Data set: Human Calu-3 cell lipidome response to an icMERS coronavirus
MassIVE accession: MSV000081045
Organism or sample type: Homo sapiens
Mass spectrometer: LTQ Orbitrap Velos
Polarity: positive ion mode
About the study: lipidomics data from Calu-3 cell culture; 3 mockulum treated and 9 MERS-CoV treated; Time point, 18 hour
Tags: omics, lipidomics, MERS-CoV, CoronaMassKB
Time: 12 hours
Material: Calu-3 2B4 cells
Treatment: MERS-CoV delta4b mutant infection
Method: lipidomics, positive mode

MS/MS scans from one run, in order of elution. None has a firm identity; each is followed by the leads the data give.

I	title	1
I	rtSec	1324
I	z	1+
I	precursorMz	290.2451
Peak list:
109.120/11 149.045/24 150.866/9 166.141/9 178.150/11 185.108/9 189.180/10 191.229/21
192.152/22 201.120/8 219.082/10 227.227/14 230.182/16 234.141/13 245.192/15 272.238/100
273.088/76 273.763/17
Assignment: The ion is C17H33NNaO+. This ion alone may not settle the call. Much of the strong signal is not assigned to this ion.

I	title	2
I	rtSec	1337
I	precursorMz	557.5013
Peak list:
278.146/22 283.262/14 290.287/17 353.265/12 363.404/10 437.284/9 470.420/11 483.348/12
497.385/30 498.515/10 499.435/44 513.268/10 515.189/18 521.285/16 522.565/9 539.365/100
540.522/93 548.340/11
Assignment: Tentative composition C34H66N2NaO2+. This ion alone may not settle the call. Much of the strong signal is not assigned to this ion.

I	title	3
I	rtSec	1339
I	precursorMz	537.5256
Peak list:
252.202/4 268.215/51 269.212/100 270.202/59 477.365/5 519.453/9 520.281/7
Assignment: Tentative composition C34H67N2O2+. The selected precursor is its M+2 isotope peak.
